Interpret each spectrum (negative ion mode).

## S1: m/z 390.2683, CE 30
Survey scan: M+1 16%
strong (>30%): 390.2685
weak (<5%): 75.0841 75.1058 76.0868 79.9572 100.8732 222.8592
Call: Ion formula C20H40NO4S-; adduct and structure open. A better scan would help confirm this. Elutes at 6.8 min.

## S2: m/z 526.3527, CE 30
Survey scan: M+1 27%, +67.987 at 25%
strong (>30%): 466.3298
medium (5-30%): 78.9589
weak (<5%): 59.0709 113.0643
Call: Tentatively the lipid LPC O-16:0 (C24H52NO6P, [M+HCOO]-). A better scan would help confirm this. Elutes at 6.9 min.
Fragment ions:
  78.9589 = O3P-
  466.3298 = C23H49NO6P- (loss of C2H4O2)

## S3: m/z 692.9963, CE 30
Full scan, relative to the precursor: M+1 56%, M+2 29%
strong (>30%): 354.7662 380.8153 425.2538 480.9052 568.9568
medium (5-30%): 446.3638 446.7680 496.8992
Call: Likely inorganic or metal-containing ion. Elutes at 6.9 min.

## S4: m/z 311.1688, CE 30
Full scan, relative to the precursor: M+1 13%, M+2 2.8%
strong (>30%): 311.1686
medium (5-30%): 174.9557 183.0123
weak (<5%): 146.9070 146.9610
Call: Ion formula probably C17H27O3S-. Elutes at 7.2 min.

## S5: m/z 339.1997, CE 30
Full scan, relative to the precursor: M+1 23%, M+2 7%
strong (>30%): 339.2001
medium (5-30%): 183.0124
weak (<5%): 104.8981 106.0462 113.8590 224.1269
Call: Candidate ion formulas, none certain: C19H31O3S- (52% of fragment height). Elutes at 6.9 min.

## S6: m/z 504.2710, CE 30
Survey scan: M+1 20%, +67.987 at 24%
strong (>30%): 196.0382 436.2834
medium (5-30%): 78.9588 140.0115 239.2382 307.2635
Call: Likely the lipid LPE O-16:1 (C21H44NO6P, [M-H+HCOONa]-). This ion alone may not settle the call. Elutes at 7.0 min.
Fragment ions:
  78.9588 = O3P-
  239.2382 = C16H31O-
  307.2635 = C20H35O2-
  436.2834 = C21H43NO6P- (loss of CHNaO2)

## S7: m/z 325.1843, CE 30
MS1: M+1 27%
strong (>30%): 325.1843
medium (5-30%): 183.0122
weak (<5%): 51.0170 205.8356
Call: Ion formula probably C18H29O3S-. Elutes at 7.2 min.
Ranked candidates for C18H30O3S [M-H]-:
  Dodecylbenzenesulfonic acid, CCCCCCCCCCCCc1ccc(S(=O)(=O)O)cc1 30%
  4-dodecan-3-ylbenzenesulfonic acid, CCCCCCCCCC(CC)c1ccc(S(=O)(=O)O)cc1 6%
  none of these 64%
Fragment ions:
  183.0122 = C8H7O3S-
  325.1843 = C18H29O3S- precursor

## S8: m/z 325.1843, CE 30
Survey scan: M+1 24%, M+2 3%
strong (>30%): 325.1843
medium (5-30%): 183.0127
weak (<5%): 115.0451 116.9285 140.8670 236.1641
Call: Ion formula probably C18H29O3S-. Elutes at 7.0 min.

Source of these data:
MS platform: Thermo Q Exactive Orbitrap
Preparation in this study: Heart tissue (15 mg) extracted with 90% isopropanol, dried, reconstituted in acetonitrile/isopropanol/water with Splash Lipidomix standards. C18 reversed-phase UHPLC, Q Exactive Orbitrap, data-dependent MS/MS, positive and negative mode in separate runs.
Run type: pooled QC
Method: negative mode
Sample: chromatography: Reversed phase; Imtakt Cadenza CD-C18 (150 x 2.1mm, 3um); treatment: High Fat Diet; genotype: CHCHD10 S55L Het
Title: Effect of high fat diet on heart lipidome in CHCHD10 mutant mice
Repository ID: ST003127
